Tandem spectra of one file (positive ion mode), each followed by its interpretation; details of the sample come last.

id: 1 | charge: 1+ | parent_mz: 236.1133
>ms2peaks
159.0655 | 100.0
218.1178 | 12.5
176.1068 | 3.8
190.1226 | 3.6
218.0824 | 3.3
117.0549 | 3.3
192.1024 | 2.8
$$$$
[M+NH4]+ of C9H14O6, probably triacetin, CC(=O)OCC(COC(C)=O)OC(C)=O. Observed at 1.0 min.
Peak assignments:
- 159.0655 C7H11O4+ loss of C2H7NO2
Chance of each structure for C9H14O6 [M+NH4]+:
- triacetin, CC(=O)OCC(COC(C)=O)OC(C)=O 0.82
- 1,1-diacetyloxypropan-2-yl acetate, CC(=O)OC(C)C(OC(C)=O)OC(C)=O 0.04
- none of these 0.14

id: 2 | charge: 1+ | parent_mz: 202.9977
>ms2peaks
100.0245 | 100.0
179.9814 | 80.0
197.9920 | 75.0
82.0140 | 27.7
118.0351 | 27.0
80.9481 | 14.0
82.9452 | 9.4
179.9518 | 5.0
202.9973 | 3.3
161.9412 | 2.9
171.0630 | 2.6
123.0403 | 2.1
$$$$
Probably not a sample metabolite as such: magnesium adduct ion, MgC4H7N2O4S+. Observed at 0.7 min.

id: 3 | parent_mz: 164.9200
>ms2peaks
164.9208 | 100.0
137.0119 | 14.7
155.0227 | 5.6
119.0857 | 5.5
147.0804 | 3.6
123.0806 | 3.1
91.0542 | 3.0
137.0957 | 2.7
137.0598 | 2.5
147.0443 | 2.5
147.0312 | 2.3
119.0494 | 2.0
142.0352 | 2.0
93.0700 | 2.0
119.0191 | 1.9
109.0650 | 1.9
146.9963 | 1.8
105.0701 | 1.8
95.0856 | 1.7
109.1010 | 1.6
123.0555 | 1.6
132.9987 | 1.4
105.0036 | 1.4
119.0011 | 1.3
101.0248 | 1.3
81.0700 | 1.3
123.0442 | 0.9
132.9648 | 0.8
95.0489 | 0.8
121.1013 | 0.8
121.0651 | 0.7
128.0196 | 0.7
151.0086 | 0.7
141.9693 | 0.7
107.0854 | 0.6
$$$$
No formula scored well. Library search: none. Observed at 0.8 min.

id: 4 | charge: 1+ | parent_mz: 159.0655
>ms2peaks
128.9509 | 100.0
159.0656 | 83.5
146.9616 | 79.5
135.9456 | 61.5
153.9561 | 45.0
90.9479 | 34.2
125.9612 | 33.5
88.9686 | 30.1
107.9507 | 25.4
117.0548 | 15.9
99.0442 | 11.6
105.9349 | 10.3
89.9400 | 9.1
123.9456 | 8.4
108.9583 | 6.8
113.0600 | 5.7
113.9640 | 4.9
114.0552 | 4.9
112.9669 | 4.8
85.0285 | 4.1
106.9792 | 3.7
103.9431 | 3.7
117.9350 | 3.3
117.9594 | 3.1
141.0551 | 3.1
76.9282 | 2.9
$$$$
Reads as inorganic or metal-containing ion. Observed at 0.5 min.

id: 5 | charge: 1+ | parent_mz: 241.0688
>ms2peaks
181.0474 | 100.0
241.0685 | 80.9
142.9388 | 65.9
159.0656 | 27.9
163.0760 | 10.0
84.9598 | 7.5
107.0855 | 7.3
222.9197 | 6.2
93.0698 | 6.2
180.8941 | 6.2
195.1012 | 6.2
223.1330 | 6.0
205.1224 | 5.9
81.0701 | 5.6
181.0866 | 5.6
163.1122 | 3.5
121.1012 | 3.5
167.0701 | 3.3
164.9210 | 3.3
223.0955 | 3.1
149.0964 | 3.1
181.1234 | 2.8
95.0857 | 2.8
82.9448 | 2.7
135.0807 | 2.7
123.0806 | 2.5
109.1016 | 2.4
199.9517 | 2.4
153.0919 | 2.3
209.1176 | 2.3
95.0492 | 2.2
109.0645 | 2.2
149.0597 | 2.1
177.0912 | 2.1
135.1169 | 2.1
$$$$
[M+Na]+ of C9H14O6; a weak lead is triacetin, CC(=O)OCC(COC(C)=O)OC(C)=O or something close to it. Observed at 0.8 min.
Peak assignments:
- 241.0685 C9H14NaO6+ (precursor)
- 181.0474 C7H10NaO4+ loss of C2H4O2
- 159.0656 C7H11O4+ loss of C2H3NaO2
- 93.0698 C7H9+
- 81.0701 C6H9+
Chance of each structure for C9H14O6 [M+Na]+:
- triacetin, CC(=O)OCC(COC(C)=O)OC(C)=O 0.13
- none of these 0.87

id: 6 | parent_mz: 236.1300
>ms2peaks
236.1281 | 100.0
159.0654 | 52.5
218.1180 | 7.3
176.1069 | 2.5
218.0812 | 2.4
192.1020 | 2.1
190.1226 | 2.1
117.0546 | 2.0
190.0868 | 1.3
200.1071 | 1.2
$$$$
Likely formula C13H17NO3 ([M+H]+, ion C13H18NO3+). Observed at 1.0 min.

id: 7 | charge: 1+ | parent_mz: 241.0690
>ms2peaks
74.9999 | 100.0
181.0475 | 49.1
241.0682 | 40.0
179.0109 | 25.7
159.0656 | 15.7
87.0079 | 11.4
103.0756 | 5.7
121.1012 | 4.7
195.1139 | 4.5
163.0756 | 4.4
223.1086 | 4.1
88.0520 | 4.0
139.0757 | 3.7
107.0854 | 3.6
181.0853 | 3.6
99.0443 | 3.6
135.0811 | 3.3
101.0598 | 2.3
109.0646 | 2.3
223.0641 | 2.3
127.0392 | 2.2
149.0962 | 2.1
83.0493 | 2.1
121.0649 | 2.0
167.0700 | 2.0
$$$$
Composition C9H14NaO6+; not identified further. This scan alone may not settle the call. Observed at 0.9 min.

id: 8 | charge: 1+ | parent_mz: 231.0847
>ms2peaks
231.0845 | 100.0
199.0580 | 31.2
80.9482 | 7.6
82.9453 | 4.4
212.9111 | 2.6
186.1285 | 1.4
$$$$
Likely formula C8H16O6 ([M+Na]+, ion C8H16NaO6+). This scan alone may not settle the call. Observed at 0.7 min.
Peak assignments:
- 231.0845 C8H16NaO6+ (precursor)
- 199.0580 C7H12NaO5+ loss of CH4O

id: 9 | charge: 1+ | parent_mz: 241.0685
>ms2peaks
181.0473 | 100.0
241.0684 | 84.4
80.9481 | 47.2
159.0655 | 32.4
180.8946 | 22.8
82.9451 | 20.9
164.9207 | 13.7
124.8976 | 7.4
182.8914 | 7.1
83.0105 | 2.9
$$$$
[M+Na]+ of C9H14O6, probably triacetin, CC(=O)OCC(COC(C)=O)OC(C)=O. Observed at 0.6 min.
Peak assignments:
- 241.0684 C9H14NaO6+ (precursor)
- 181.0473 C7H10NaO4+ loss of C2H4O2
- 159.0655 C7H11O4+ loss of C2H3NaO2
Chance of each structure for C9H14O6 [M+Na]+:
- triacetin, CC(=O)OCC(COC(C)=O)OC(C)=O 0.84
- none of these 0.16

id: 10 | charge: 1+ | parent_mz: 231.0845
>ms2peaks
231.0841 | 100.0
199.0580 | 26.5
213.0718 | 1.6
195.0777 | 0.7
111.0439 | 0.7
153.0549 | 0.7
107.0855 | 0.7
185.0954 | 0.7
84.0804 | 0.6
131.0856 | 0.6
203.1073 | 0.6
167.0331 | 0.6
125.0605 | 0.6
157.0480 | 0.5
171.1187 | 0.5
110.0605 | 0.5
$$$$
Ion formula probably C8H16NaO6+. Observed at 0.9 min.
Peak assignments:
- 231.0841 C8H16NaO6+ (precursor)
- 199.0580 C7H12NaO5+ loss of CH4O

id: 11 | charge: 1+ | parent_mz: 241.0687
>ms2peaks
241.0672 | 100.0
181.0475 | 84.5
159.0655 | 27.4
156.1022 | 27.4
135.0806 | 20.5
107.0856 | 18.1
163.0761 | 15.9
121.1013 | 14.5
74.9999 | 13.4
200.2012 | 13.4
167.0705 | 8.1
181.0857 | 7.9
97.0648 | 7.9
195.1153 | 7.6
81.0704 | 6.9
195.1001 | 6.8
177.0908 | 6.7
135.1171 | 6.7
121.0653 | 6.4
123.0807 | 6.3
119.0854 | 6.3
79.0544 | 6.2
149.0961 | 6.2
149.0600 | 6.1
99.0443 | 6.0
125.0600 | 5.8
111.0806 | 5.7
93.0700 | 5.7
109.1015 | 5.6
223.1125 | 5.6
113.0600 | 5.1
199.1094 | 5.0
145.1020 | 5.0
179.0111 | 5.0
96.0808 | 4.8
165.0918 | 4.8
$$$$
[M+Na]+ of C9H14O6; a weak lead is triacetin, CC(=O)OCC(COC(C)=O)OC(C)=O or something close to it. Observed at 1.0 min.
Peak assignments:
- 241.0672 C9H14NaO6+ (precursor)
- 181.0475 C7H10NaO4+ loss of C2H4O2
- 167.0705 C9H11O3+ loss of H3NaO3
- 159.0655 C7H11O4+ loss of C2H3NaO2
- 149.0600 C9H9O2+ loss of H5NaO4
- 125.0600 C7H9O2+
- 123.0807 C8H11O+
- 121.0653 C8H9O+
- 113.0600 C6H9O2+
- 111.0806 C7H11O+
- 99.0443 C5H7O2+
- 97.0648 C6H9O+
- 93.0700 C7H9+
- 81.0704 C6H9+
- 79.0544 C6H7+
Chance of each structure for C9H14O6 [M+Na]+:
- triacetin, CC(=O)OCC(COC(C)=O)OC(C)=O 0.15
- none of these 0.85

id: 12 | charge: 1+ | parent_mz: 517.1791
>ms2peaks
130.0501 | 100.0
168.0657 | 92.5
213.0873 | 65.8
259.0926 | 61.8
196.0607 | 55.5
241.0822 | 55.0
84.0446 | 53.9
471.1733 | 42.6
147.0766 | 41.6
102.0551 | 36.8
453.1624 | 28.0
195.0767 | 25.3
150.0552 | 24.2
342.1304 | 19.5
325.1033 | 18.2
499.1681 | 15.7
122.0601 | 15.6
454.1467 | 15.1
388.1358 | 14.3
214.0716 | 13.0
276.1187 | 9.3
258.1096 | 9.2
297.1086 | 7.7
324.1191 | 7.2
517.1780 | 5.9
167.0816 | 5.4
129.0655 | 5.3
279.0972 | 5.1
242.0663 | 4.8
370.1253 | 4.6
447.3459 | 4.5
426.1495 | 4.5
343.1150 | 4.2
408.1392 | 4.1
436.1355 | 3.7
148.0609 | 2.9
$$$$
Ion formula probably C20H29N4O12+. Observed at 0.9 min.
Peak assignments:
- 517.1780 C20H29N4O12+ (precursor)
- 499.1681 C20H27N4O11+ loss of H2O
- 471.1733 C19H27N4O10+ loss of CH2O2
- 454.1467 C19H24N3O10+ loss of CH5NO2
- 453.1624 C19H25N4O9+ loss of CH2O2 + H2O
- 388.1358 C15H22N3O9+
- 370.1253 C15H20N3O8+
- 343.1150 C14H19N2O8+
- 342.1304 C14H20N3O7+
- 325.1033 C14H17N2O7+
- 324.1191 C14H18N3O6+
- 297.1086 C13H17N2O6+
- 279.0972 C13H15N2O5+
- 276.1187 C10H18N3O6+
- 259.0926 C10H15N2O6+
- 258.1096 C10H16N3O5+
- 242.0663 C10H12NO6+
- 241.0822 C10H13N2O5+
- 214.0716 C9H12NO5+
- 213.0873 C9H13N2O4+
- 196.0607 C9H10NO4+
- 195.0767 C9H11N2O3+
- 168.0657 C8H10NO3+
- 167.0816 C8H11N2O2+
- 150.0552 C8H8NO2+
- 147.0766 C5H11N2O3+
- 130.0501 C5H8NO3+
- 129.0655 C5H9N2O2+
- 122.0601 C7H8NO+
- 102.0551 C4H8NO2+
- 84.0446 C4H6NO+

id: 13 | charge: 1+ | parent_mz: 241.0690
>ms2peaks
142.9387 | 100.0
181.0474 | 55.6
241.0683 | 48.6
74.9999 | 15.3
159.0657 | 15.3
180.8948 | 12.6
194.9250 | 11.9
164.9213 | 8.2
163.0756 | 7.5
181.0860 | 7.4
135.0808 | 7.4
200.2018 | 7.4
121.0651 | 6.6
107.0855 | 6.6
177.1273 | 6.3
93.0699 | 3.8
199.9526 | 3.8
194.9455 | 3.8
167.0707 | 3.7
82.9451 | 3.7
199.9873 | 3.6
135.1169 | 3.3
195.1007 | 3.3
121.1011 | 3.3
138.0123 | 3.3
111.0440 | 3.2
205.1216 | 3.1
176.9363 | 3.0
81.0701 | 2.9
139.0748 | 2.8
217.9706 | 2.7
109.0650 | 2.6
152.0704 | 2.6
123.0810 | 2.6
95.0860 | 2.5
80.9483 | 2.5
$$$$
Composition C9H14NaO6+; not identified further. Observed at 0.7 min.

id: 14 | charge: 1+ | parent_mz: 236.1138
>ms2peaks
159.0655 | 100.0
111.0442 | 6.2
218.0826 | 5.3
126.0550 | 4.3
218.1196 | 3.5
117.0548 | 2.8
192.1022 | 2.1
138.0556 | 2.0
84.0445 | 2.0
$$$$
[M+NH4]+ of C9H14O6, probably triacetin, CC(=O)OCC(COC(C)=O)OC(C)=O. Observed at 0.9 min.
Peak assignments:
- 159.0655 C7H11O4+ loss of C2H7NO2
- 111.0442 C6H7O2+
Chance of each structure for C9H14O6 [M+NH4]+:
- triacetin, CC(=O)OCC(COC(C)=O)OC(C)=O 0.80
- 1,1-diacetyloxypropan-2-yl acetate, CC(=O)OC(C)C(OC(C)=O)OC(C)=O 0.04
- none of these 0.16

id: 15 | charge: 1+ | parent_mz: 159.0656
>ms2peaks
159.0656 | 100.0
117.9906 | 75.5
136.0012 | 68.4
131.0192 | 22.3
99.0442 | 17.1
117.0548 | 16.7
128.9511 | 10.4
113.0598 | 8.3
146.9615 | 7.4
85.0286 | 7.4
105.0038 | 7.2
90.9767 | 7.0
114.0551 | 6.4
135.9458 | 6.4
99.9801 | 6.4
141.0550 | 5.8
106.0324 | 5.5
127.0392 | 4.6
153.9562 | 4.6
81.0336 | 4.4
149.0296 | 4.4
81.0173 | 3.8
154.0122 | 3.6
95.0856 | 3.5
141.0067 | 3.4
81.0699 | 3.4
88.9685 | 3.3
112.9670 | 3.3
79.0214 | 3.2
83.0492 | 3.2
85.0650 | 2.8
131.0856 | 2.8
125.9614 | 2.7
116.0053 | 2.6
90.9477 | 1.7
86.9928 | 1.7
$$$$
Ion formula probably C7H11O4+. Possibly formed in the source. Some main peaks are unassigned, so the spectrum may be mixed. Observed at 0.8 min.

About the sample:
Source given for the study: environmental samples
Acquired on: Q Exactive
Study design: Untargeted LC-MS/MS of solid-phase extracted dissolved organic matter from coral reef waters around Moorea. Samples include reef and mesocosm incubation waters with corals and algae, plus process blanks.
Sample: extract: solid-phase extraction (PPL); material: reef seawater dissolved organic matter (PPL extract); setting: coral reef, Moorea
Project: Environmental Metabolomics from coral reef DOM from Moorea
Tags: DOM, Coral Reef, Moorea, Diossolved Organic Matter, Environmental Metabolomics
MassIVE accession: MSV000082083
